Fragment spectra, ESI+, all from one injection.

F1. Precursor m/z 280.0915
221.018 | 999 C5H11NaO6P+ / 166.083 | 832 / 104.107 | 388 C5H14NO+ choline / 222.022 | 89 / 167.088 | 83 / 162.049 | 53 / 100.114 | 50 C6H14N+
Interpretation: [M+Na]+ of C8H20NO6P, probably Glycero-3-phosphocholine, C[N+](C)(C)CCOP(=O)([O-])OCC(O)CO. RT 0.3 min.
Possible structures for C8H20NO6P [M+Na]+ (probability): Glycero-3-phosphocholine, C[N+](C)(C)CCOP(=O)([O-])OCC(O)CO, p=84% | beta-glycerylphosphocholine, C[N+](C)(C)CCOP(=O)([O-])OC(CO)CO, p=7% | other, p=9%

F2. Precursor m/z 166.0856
103.054 | 999 C8H7+ / 120.080 | 800 C8H10N+ / 121.083 | 121 / 91.055 | 85 C7H7+ / 104.056 | 83 / 119.073 | 49 / 93.068 | 42
Interpretation: [M+H]+ of C9H11NO2; best candidate, uncertain: Phenylalanine, NC(Cc1ccccc1)C(=O)O. RT 0.4 min.
Possible structures for C9H11NO2 [M+H]+ (probability): Phenylalanine, NC(Cc1ccccc1)C(=O)O, p=67% | other, p=33%

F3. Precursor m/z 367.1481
188.070 | 999 C11H10NO2+ / 146.060 | 855 C9H8NO+ / 144.081 | 376 C10H10N+ / 229.099 | 374 C13H13N2O2+ / 156.081 | 266 C11H10N+ / 170.060 | 240 C11H8NO+ / 230.084 | 227 / 168.081 | 225 C12H10N+ / 130.063 | 195 C9H8N+ / 183.088 | 144 / 332.107 | 136 / 184.074 | 109 C12H10NO+ / 145.085 | 107 / 182.049 | 106 / 189.074 | 95 / 218.068 | 93 / 236.075 | 90 C8H14NO7+ / 198.089 | 83 C13H12NO+ / 132.080 | 76 C9H10N+ / 212.071 | 74 / 159.088 | 72 / 146.025 | 67 / 198.056 | 67 C12H8NO2+ / 231.096 | 67 C9H15N2O5+ / 258.108 | 67 / 172.055 | 66 / 182.086 | 59 / 296.098 | 59
Interpretation: [M+H]+ of C17H22N2O7; best candidate, uncertain: 1-beta-D-Glucopyranosyl-L-tryptophan, NC(Cc1cn(C2OC(CO)C(O)C(O)C2O)c2ccccc12)C(=O)O. RT 0.8 min.
Possible structures for C17H22N2O7 [M+H]+ (probability): 1-beta-D-Glucopyranosyl-L-tryptophan, NC(Cc1cn(C2OC(CO)C(O)C(O)C2O)c2ccccc12)C(=O)O, p=69% | Tryptophan 2-C-mannoside, NC(Cc1c(C2OC(CO)C(O)C(O)C2O)[nH]c2ccccc12)C(=O)O, p=9% | other, p=22%

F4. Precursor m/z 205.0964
118.064 | 999 C8H8N+ / 146.059 | 659 C9H8NO+ / 143.072 | 557 / 144.079 | 390 C10H10N+ / 142.064 | 257 C10H8N+ / 132.080 | 253 C9H10N+ / 115.053 | 241 C9H7+ / 130.064 | 183 C9H8N+ indolylmethyl (quinolinium) / 117.057 | 176 / 170.059 | 176 C11H8NO+ / 159.091 | 122 C10H11N2+ tryptophan immonium / 188.071 | 104 C11H10NO2+ / 147.062 | 97 / 91.053 | 85 C7H7+ / 119.067 | 85 / 145.083 | 47 / 160.075 | 41 C10H10NO+
Interpretation: [M+H]+ of C11H12N2O2, probably Tryptophan, NC(Cc1c[nH]c2ccccc12)C(=O)O. Likely class: Indoles and derivatives. RT 0.8 min.
Possible structures for C11H12N2O2 [M+H]+ (probability): Tryptophan, NC(Cc1c[nH]c2ccccc12)C(=O)O, p=72% | other, p=28%

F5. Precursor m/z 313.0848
140.015 | 999 C6H6NOS+ / 166.032 | 708 C8H8NOS+ / 208.043 | 335 C10H10NO2S+ / 182.024 | 135 / 167.018 | 117 C8H7O2S+ / 167.032 | 104 / 149.010 | 85 / 209.046 | 67 / 210.035 | 62 / 133.052 | 59 / 141.019 | 56
Interpretation: [M+H]+ of C13H16N2O5S, probably Acetaminophen mercapturate, CC(=O)Nc1ccc(O)c(SCC(NC(C)=O)C(=O)O)c1. Likely class: Carboxylic acids and derivatives. RT 1.5 min.
Possible structures for C13H16N2O5S [M+H]+ (probability): Acetaminophen mercapturate, CC(=O)Nc1ccc(O)c(SCC(NC(C)=O)C(=O)O)c1, p=78% | other, p=22%

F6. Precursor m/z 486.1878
310.153 | 999 C18H20N3O2+ / 228.102 | 331 C14H14NO2+ / 186.090 | 312 C12H12NO+ / 486.188 | 289 precursor / 200.107 | 261 C13H14NO+ / 311.156 | 239 / 201.106 | 67 / 229.105 | 55 / 404.135 | 50 C20H22NO8+
Interpretation: Tentatively Cc1nccn1CC1CCc2c(c3cccc(OC4OC(C(=O)O)C(O)C(O)C4O)c3n2C)C1=O or a related isomer (C24H27N3O8, [M+H]+). Likely class: Indoles and derivatives. RT 2.4 min.
Possible structures for C24H27N3O8 [M+H]+ (probability): Cc1nccn1CC1CCc2c(c3cccc(OC4OC(C(=O)O)C(O)C(O)C4O)c3n2C)C1=O, p=61% | other, p=39%

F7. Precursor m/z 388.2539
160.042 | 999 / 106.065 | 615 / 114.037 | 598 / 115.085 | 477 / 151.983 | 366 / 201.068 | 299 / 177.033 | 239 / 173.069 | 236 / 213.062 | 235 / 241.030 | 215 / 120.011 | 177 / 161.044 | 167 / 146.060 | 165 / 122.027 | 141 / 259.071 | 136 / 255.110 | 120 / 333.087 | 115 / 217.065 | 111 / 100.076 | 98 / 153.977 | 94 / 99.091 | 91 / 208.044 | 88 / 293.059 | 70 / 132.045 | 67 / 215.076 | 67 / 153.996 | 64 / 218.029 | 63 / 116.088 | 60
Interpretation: Ion formula probably C16H38NO9+. A better scan would help confirm this. Some main peaks are unassigned, so the spectrum may be mixed. RT 2.8 min.

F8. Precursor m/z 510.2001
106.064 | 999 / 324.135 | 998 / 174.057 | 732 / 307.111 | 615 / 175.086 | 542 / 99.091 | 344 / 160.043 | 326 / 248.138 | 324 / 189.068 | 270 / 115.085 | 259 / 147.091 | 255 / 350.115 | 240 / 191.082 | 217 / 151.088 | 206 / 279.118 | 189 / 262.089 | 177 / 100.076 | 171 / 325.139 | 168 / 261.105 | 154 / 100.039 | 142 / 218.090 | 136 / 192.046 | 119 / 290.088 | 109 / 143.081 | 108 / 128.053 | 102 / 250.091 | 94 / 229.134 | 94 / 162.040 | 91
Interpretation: Probably not a sample metabolite as such: calcium adduct ion, CaC18H38N4O8S+. RT 2.9 min.

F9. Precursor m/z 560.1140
200.037 | 999 / 138.054 | 277 C7H8NO2+ / 185.052 | 262 / 201.041 | 64 / 153.077 | 47 C5H13O5+
Interpretation: Ion formula probably C22H24F2N3O10S+. RT 3.0 min.

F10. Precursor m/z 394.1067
218.093 | 999 / 160.041 | 697 / 304.108 | 423 / 114.038 | 287 C5H8NS+ / 106.065 | 276 C7H8N+ / 128.051 | 181 C9H6N+ / 147.090 | 163 C9H11N2+ / 219.093 | 117 / 132.078 | 103 / 175.084 | 93 / 305.111 | 88 / 173.068 | 65 / 270.121 | 63 C15H16N3O2+ / 201.067 | 61 / 217.091 | 51 / 158.066 | 49 / 218.026 | 48 C11H8NO2S+ / 376.092 | 46 C17H18N3O5S+ / 161.069 | 46 C9H9N2O+ / 348.107 | 46 / 160.011 | 45 / 94.065 | 45 C6H8N+ / 162.034 | 45 / 104.050 | 44 C7H6N+ / 163.041 | 43 / 260.066 | 42 C12H10N3O4+
Interpretation: Likely formula C17H19N3O6S ([M+H]+, ion C17H20N3O6S+). Likely class: Carboxylic acids and derivatives. RT 3.1 min.

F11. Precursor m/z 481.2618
481.262 | 999 precursor / 213.088 | 455 / 214.095 | 70 / 389.126 | 60 / 279.117 | 40 / 106.064 | 40 / 390.121 | 39 / 262.102 | 38 / 215.091 | 38 / 111.076 | 32 C5H12NaO+ / 144.080 | 31
Interpretation: [M+Na]+ of C20H42O11, probably decaethylene glycol, OCCOCCOCCOCCOCCOCCOCCOCCOCCOCCO. This ion alone may not settle the call. RT 3.1 min.

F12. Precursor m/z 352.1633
188.070 | 999 C11H10NO2+ / 120.081 | 675 C8H10N+ / 146.059 | 336 C9H8NO+ / 121.083 | 118 / 189.074 | 113 / 159.090 | 103 C10H11N2+ / 205.100 | 90 C16H13+ / 103.054 | 81 C8H7+ / 170.061 | 62 C11H8NO+ / 144.082 | 60 C10H10N+ / 118.065 | 47 C8H8N+
Interpretation: [M+H]+ of C20H21N3O3: H-phe-trp-oh, NC(Cc1ccccc1)C(=O)NC(Cc1c[nH]c2ccccc12)C(=O)O, or an isomer much like it. Likely class: Carboxylic acids and derivatives. A better scan would help confirm this. RT 3.3 min.
Possible structures for C20H21N3O3 [M+H]+ (probability): H-phe-trp-oh, NC(Cc1ccccc1)C(=O)NC(Cc1c[nH]c2ccccc12)C(=O)O, p=92% | other, p=8%

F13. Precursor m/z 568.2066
106.064 | 999 C7H8N+ / 333.089 | 642 / 160.042 | 463 C6H10NO2S+ / 201.065 | 342 / 178.085 | 337 C10H12NO2+ / 259.071 | 299 / 206.081 | 240 C11H12NO3+ / 248.139 | 235 C13H18N3O2+ / 115.086 | 227 C5H11N2O+ / 99.091 | 224 C5H11N2+ / 223.107 | 222 C11H15N2O3+ / 143.081 | 203 C6H11N2O2+ / 382.143 | 165 / 173.070 | 146 C10H9N2O+ / 365.116 | 144 / 249.089 | 135 / 334.093 | 127 / 233.092 | 127 C12H13N2O3+ / 100.075 | 122 C5H10NO+ / 200.037 | 121 C8H10NO3S+ / 217.064 | 107 / 213.066 | 100 / 247.074 | 90 / 287.084 | 84 / 107.068 | 82 / 276.134 | 80 / 285.123 | 78 / 232.063 | 73
Interpretation: Ion formula probably C24H34N5O9S+. RT 3.4 min.

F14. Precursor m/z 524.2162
106.064 | 999 C7H8N+ / 178.086 | 383 C10H12NO2+ / 248.137 | 353 / 333.091 | 338 / 115.086 | 324 C5H11N2O+ / 201.067 | 298 / 160.041 | 297 C6H10NO2S+ / 259.072 | 253 / 100.074 | 240 C5H10NO+ / 213.064 | 202 / 173.069 | 182 / 276.132 | 163 / 143.080 | 158 / 217.064 | 153 / 241.063 | 152 / 200.037 | 143 C8H10NO3S+ / 206.082 | 137 / 223.106 | 135 C11H15N2O3+ / 249.088 | 124 / 233.091 | 120 C12H13N2O3+ / 247.074 | 105 / 118.064 | 101 C8H8N+ / 287.083 | 97 / 382.146 | 93 / 305.093 | 81 / 232.067 | 80 / 187.052 | 76 / 127.050 | 71 C5H7N2O2+
Interpretation: Ion formula probably C23H34N5O7S+. RT 3.4 min.

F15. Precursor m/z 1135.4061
276.133 | 999 / 382.142 | 821 / 248.139 | 623 / 223.108 | 421 / 568.207 | 373 / 106.065 | 347 C7H8N+ / 524.216 | 316 / 496.220 | 312 / 333.091 | 297 / 249.089 | 228 / 217.063 | 156 / 506.209 | 151 / 277.135 | 150 / 383.145 | 141 / 492.190 | 121 / 320.123 | 120 / 408.121 | 101 / 365.112 | 95 / 160.043 | 94 C6H10NO2S+ / 525.217 | 90 / 99.092 | 87 C5H11N2+ / 569.210 | 80 / 497.226 | 77 / 249.140 | 72 / 334.092 | 66 / 365.182 | 62 / 409.124 | 57 / 292.126 | 55
Interpretation: Ion formula probably C48H67N10O18S2+. RT 3.4 min.

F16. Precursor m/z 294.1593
170.096 | 999 C12H12N+ / 184.112 | 909 C13H14N+ / 212.105 | 176 C14H14NO+ / 294.157 | 163 precursor / 171.099 | 128 / 185.116 | 100 / 169.089 | 93 / 182.095 | 76 C13H12N+ / 171.073 | 58 / 168.082 | 54
Interpretation: [M+H]+ of C18H19N3O, probably ondansetron, Cc1nccn1CC1CCc2c(c3ccccc3n2C)C1=O. Likely class: Indoles and derivatives. RT 3.4 min.
Possible structures for C18H19N3O [M+H]+ (probability): ondansetron, Cc1nccn1CC1CCc2c(c3ccccc3n2C)C1=O, p=82% | other, p=18%

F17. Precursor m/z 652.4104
133.084 | 999 C6H13O3+ / 177.110 | 554 C8H17O4+ / 89.061 | 237 C4H9O2+ / 221.139 | 224 C10H21O5+ / 635.385 | 221 C28H59O15+ / 134.087 | 165 / 175.096 | 102 C8H15O4+ / 131.071 | 97 C6H11O3+ / 652.409 | 94 precursor / 178.112 | 88 / 403.138 | 87 / 284.067 | 80 / 117.088 | 77 / 327.197 | 75 / 87.045 | 56 C4H7O2+ / 279.064 | 50 / 266.173 | 49 C15H24NO3+ / 281.923 | 47 / 245.134 | 46 C19H17+ / 229.128 | 46 / 397.241 | 46 / 249.067 | 44 / 179.135 | 42 / 333.094 | 42 / 286.083 | 41 / 115.074 | 40 C6H11O2+
Interpretation: [M+NH4]+ of C28H58O15, probably HO-PEG14-OH, OCCOCCOCCOCCOCCOCCOCCOCCOCCOCCOCCOCCOCCOCCO. Likely class: Organooxygen compounds. RT 3.5 min.
Possible structures for C28H58O15 [M+NH4]+ (probability): HO-PEG14-OH, OCCOCCOCCOCCOCCOCCOCCOCCOCCOCCOCCOCCOCCOCCO, p=83% | other, p=17%

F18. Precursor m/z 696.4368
133.085 | 999 C6H13O3+ / 177.112 | 630 C8H17O4+ / 89.057 | 206 / 679.406 | 177 C30H63O16+ / 221.137 | 165 C10H21O5+ / 134.085 | 147 / 219.117 | 112 C17H15+ / 178.117 | 96 / 265.168 | 91 / 175.094 | 87 / 309.189 | 83 C14H29O7+ / 680.428 | 79 / 289.167 | 75 / 222.142 | 72 / 403.125 | 56 / 131.062 | 52 / 239.146 | 47 C10H23O6+ / 421.082 | 46 / 661.068 | 46 / 353.149 | 45
Interpretation: [M+NH4]+ of C30H62O16; best candidate, uncertain: HO-PEG15-OH, OCCOCCOCCOCCOCCOCCOCCOCCOCCOCCOCCOCCOCCOCCOCCO. Likely class: Organooxygen compounds. RT 3.5 min.
Possible structures for C30H62O16 [M+NH4]+ (probability): HO-PEG15-OH, OCCOCCOCCOCCOCCOCCOCCOCCOCCOCCOCCOCCOCCOCCOCCO, p=69% | other, p=31%

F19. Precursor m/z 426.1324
200.036 | 999 / 217.064 | 881 / 160.042 | 776 C6H10NO2S+ / 135.043 | 609 C8H7O2+ / 243.045 | 431 / 216.077 | 430 C11H10N3O2+ / 229.063 | 430 / 189.067 | 395 / 106.065 | 348 C7H8N+ / 348.101 | 339 C16H18N3O4S+ / 114.036 | 324 C5H8NS+ / 172.041 | 204 C7H10NO2S+ / 195.078 | 174 / 233.037 | 153 / 180.100 | 147 C10H14NO2+ / 158.045 | 146 C6H8NO4+ / 197.035 | 142 / 143.042 | 132 / 116.072 | 123 C5H10NO2+ / 142.031 | 118 C6H8NOS+ / 249.089 | 116 / 232.060 | 111 / 128.047 | 107 / 111.018 | 103 C4H3N2O2+ / 152.069 | 102 C8H10NO2+ / 143.059 | 101 C9H7N2+ / 218.063 | 100 / 186.056 | 90
Interpretation: Likely formula C18H23N3O7S ([M+H]+, ion C18H24N3O7S+). Likely class: Carboxylic acids and derivatives. RT 3.5 min.

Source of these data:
Sample origin: Homo sapiens
Mass spectrometer: maXis
Material: plasma
Study: S aureus infection biomarkers
